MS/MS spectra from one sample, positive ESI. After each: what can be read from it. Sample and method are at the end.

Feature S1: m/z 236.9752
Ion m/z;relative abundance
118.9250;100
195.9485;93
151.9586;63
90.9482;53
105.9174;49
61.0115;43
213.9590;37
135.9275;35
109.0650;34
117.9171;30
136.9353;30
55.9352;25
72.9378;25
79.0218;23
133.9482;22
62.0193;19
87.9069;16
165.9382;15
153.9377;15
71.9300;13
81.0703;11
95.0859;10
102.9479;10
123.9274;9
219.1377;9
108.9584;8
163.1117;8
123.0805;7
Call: Reads as inorganic or metal-containing ion. Retention 3.0 min.

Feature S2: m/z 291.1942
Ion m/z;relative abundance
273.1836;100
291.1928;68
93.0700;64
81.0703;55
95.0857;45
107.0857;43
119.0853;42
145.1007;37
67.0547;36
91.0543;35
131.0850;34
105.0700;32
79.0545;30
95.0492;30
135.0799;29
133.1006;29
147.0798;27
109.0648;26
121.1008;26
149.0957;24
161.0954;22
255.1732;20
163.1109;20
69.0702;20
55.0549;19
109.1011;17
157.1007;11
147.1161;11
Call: Precursor loses H2O to 273.1836, 2 H2O to 255.1732. Low-mass fragments fit 119.0853 C9H11+, 109.1011 C8H13+, 107.0857 C8H11+, 105.0700 C8H9+, 95.0857 C7H11+, 93.0700 C7H9+, 91.0543 C7H7+, 81.0703 C6H9+, 79.0545 C6H7+, 69.0702 C5H9+, 67.0547 C5H7+, 55.0549 C4H7+. Possible markers: 91.0543 (benzyl or tropylium). No formula scored well. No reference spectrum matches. Retention 3.1 min.

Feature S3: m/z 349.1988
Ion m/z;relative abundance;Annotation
207.0987;100;C10H16NaO3+
349.1976;99;C18H30NaO5+ precursor
262.1528;21;
109.0651;20;C7H9O+
331.1881;12;C18H28NaO4+ (loss of H2O)
105.0699;11;C8H9+
81.0704;11;C6H9+
93.0702;10;C7H9+
145.1015;10;
95.0494;9;C6H7O+
131.0851;9;C10H11+
91.0542;8;C7H7+
208.1065;7;
99.0444;7;C5H7O2+
79.0540;7;C6H7+
261.1444;7;
107.0859;7;C8H11+
71.0498;6;C4H7O+
121.0640;6;
159.1177;6;C12H15+
67.0547;6;C5H7+
133.1009;6;
203.1418;6;C12H20NaO+
149.0957;6;C10H13O+
119.0854;6;C9H11+
137.0959;5;C9H13O+
83.0494;5;C5H7O+
313.1791;5;
Call: Likely formula C18H30O5 ([M+Na]+, ion C18H30NaO5+). A better scan would help confirm this. Retention 3.2 min.

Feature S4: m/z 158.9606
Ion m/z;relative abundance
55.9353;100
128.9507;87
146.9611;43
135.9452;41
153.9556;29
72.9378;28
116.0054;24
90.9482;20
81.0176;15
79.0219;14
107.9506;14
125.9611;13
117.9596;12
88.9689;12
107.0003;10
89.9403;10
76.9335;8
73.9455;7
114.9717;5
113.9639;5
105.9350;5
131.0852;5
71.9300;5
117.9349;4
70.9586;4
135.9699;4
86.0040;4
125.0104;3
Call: Reads as inorganic or metal-containing ion. Retention 3.2 min.

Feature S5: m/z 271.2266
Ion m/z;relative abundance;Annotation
69.0706;100;C5H9+
95.0860;78;C7H11+
97.1016;75;C7H13+
81.0705;72;C6H9+
83.0861;70;C6H11+
217.1947;49;C16H25+ (loss of 3 H2O)
109.1015;44;C8H13+
121.1013;43;
67.0550;40;C5H7+
235.2050;39;C16H27O+ (loss of 2 H2O)
55.0551;38;C4H7+
135.1167;36;
147.1165;29;
133.1010;27;
111.1169;26;C8H15+
93.0703;26;C7H9+
119.0856;24;C9H11+
161.1323;24;
107.0857;24;C8H11+
253.2160;22;C16H29O2+ (loss of H2O)
105.0699;16;C8H9+
123.1168;15;C9H15+
79.0548;15;C6H7+
57.0707;15;C4H9+
139.1115;14;C9H15O+
97.0650;14;C6H9O+
91.0547;12;C7H7+
151.1114;12;
Call: Ion formula C16H31O3+; adduct and structure open. Class: Fatty Acyls. Retention 3.0 min.

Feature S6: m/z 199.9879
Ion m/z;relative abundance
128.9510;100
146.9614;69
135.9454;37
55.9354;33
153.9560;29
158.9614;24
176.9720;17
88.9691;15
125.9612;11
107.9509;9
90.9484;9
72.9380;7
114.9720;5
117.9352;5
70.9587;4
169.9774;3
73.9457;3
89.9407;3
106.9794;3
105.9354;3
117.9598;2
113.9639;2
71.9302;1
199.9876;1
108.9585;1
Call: Reads as inorganic or metal-containing ion. Retention 3.4 min.

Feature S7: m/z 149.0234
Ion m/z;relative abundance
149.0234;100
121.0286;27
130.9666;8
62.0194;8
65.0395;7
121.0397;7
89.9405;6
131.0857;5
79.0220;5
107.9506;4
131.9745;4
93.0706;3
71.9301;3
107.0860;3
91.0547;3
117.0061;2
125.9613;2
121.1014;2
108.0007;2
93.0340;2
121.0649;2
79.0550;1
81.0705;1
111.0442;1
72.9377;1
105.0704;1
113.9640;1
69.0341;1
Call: Ion formula C8H5O3+; adduct and structure open. Retention 3.3 min.

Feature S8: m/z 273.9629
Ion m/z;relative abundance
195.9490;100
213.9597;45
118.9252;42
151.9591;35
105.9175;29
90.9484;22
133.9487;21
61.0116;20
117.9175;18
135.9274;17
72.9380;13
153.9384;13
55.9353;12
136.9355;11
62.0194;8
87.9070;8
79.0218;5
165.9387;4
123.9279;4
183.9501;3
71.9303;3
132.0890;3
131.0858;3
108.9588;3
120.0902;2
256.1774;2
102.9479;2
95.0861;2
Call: Reads as inorganic or metal-containing ion. Retention 3.2 min.

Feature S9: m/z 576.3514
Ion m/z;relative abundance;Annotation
85.0289;100;C4H5O2+
339.2309;53;C23H31O2+
375.2518;36;C23H35O4+
357.2413;31;C23H33O3+
99.0443;17;C5H7O2+
87.0445;10;C4H7O2+
59.0499;10;C3H7O+
85.0653;10;C5H9O+
135.1165;10;
129.0545;9;C6H9O3+
293.2252;8;
83.0496;8;C5H7O+
111.0441;7;C6H7O2+
321.2204;7;C23H29O+
71.0498;7;C4H7O+
231.1375;6;C15H19O2+
57.0343;6;C3H5O+
77.0603;6;C3H9O2+
121.1011;5;
107.0857;5;C8H11+
535.3255;5;C30H47O8+ (loss of C2H3N)
161.1322;5;C12H17+
133.1010;5;
185.1320;4;C14H17+
147.1165;4;
81.0704;4;C6H9+
145.1007;4;
159.1165;4;
Call: Ion formula probably C32H50NO8+. Retention 3.1 min.

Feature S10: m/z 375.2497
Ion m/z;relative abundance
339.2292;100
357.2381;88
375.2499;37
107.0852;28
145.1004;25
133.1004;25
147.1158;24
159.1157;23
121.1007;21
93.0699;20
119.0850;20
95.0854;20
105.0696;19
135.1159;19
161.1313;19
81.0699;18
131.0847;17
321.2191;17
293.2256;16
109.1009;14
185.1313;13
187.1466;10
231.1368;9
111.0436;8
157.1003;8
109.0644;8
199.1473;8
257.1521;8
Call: Precursor loses 2 H2O to 339.2292, 3 H2O to 321.2191. Low-mass fragments fit 109.1009 C8H13+, 107.0852 C8H11+, 105.0696 C8H9+, 95.0854 C7H11+, 93.0699 C7H9+, 81.0699 C6H9+. No formula scored well. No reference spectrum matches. Retention 3.1 min.

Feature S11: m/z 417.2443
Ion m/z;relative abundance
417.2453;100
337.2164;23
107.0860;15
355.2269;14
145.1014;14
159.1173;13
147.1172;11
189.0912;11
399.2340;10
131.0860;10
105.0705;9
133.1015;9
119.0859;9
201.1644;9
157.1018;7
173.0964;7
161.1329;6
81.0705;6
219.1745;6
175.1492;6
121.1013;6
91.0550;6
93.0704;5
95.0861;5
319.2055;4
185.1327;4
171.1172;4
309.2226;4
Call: Precursor loses H2O to 399.2340. Candidate ion formulas, none certain: C28H33O3+, score 0.54; C25H37O3S+, score 0.11. Assuming C28H33O3+: fragments: 399.2340 C28H31O2+, 337.2164 C23H29O2+, 319.2055 C23H27O+, 309.2226 C22H29O+, 219.1745 C15H23O+, 201.1644 C15H21+, 189.0912 C12H13O2+, 185.1327 C14H17+, 175.1492 C13H19+, 173.0964 C12H13O+, 171.1172 C13H15+, 161.1329 C12H17+, 159.1173 C12H15+, 157.1018 C12H13+, 131.0860 C10H11+, 119.0859 C9H11+, 107.0860 C8H11+, 105.0705 C8H9+, 95.0861 C7H11+, 93.0704 C7H9+, 91.0550 C7H7+, 81.0705 C6H9+. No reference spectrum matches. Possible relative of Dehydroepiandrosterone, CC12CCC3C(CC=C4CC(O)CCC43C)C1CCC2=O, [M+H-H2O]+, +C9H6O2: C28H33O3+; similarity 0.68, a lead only. Retention 2.9 min.

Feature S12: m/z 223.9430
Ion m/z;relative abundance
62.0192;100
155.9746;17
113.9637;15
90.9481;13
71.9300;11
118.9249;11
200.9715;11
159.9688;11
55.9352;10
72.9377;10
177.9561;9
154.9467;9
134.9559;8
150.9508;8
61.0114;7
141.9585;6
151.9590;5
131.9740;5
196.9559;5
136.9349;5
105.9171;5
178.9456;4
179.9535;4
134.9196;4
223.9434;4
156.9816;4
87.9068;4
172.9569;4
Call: Reads as inorganic or metal-containing ion. Retention 3.1 min.

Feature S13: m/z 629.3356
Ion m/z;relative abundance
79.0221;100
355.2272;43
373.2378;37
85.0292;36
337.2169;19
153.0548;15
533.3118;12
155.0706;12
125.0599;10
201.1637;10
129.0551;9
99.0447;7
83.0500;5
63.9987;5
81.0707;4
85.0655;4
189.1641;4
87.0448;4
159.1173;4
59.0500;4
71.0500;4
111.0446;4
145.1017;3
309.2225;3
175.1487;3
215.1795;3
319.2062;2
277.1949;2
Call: Low-mass fragments fit 99.0447 C5H7O2+, 85.0292 C4H5O2+, 83.0500 C5H7O+. Candidate ion formulas, none certain: C32H53O10S+, score 0.20. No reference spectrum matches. Retention 2.9 min.

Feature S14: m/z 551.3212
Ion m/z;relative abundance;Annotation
85.0292;100;C4H5O2+
355.2270;87;C23H31O3+
373.2370;43;C23H33O4+
153.0549;33;C8H9O3+
337.2161;28;
125.0600;24;C7H9O2+
201.1637;22;C15H21+
99.0447;19;C5H7O2+
155.0710;16;C8H11O3+
85.0656;13;C5H9O+
59.0501;13;C3H7O+
129.0549;13;C6H9O3+
83.0500;12;C5H7O+
87.0450;12;C4H7O2+
71.0502;11;C4H7O+
533.3069;11;
81.0706;10;C6H9+
57.0344;8;C3H5O+
121.1015;8;
107.0860;7;C8H11+
159.1170;6;C12H15+
157.1015;6;C12H13+
105.0703;6;C8H9+
93.0705;4;
145.1015;4;
109.0653;4;
119.0861;4;
163.0756;3;
Call: Tentatively COC1C(O)C(C)OC(OC2CCC3(CO)C(CCC4C3CCC3(C)C(C5=CC(=O)OC5)CCC43O)C2)C1O or a related isomer (C30H46O9, [M+H]+). Class: Steroids and steroid derivatives. Retention 2.9 min.

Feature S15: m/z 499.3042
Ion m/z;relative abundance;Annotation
499.3090;100;C30H43O6+ precursor
339.2305;85;
83.0496;58;C5H7O+
145.1009;46;
133.1008;45;
159.1168;43;C12H15+
125.0599;42;C7H9O2+
81.0704;38;C6H9+
85.0291;38;C4H5O2+
105.0700;32;C8H9+
93.0705;30;C7H9+
107.0494;30;C7H7O+
143.0699;29;C7H11O3+
131.0853;28;C10H11+
107.0857;26;C8H11+
431.2570;26;C29H35O3+ (loss of CH8O3)
121.1011;25;
111.0441;25;C6H7O2+
95.0858;24;C7H11+
157.1011;24;C12H13+
337.2159;23;C23H29O2+
117.0699;23;C9H9+
161.1321;20;C12H17+
67.0549;20;C5H7+
87.0444;20;C4H7O2+
109.1013;20;C8H13+
147.1164;20;
135.1170;19;
Call: Ion formula C30H43O6+; adduct and structure open. A better scan would help confirm this. Retention 3.1 min.

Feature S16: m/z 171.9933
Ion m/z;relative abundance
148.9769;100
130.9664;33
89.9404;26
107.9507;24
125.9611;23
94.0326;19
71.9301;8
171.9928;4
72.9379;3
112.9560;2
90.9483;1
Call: Reads as inorganic or metal-containing ion. Retention 3.2 min.

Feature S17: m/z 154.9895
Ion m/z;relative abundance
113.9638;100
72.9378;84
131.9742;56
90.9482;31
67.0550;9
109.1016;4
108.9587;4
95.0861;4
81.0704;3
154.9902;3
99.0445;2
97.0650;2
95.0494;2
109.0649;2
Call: Reads as inorganic or metal-containing ion. Retention 3.2 min.

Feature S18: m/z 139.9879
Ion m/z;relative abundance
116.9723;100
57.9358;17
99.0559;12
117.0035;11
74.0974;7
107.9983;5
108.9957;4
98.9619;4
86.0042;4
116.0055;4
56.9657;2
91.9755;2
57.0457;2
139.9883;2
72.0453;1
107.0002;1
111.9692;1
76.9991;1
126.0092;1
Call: No formula scored well. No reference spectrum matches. Retention 3.3 min.

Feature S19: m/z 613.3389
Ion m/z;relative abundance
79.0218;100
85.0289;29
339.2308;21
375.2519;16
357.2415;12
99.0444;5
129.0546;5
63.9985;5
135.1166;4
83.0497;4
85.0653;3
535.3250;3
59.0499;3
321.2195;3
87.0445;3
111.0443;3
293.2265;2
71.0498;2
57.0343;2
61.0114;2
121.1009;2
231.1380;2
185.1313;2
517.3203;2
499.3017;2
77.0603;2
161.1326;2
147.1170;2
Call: Low-mass fragments fit 85.0289 C4H5O2+. Candidate ion formulas, none certain: C32H53O9S+, score 0.16. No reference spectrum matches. Retention 3.0 min.

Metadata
Source: Cerbera manghas
Instrument: Q Exactive
Preparation in this study: Leaves extracted with 100% ethyl acetate, C18 solid phase extraction, reverse phase C18 LC-MS on Q Exactive, positive electrospray ionization.
Run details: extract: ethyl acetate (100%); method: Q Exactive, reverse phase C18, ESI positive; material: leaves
Dataset: sdiv ecometabolomics toydataset
Tags: ecometabolomics
Repository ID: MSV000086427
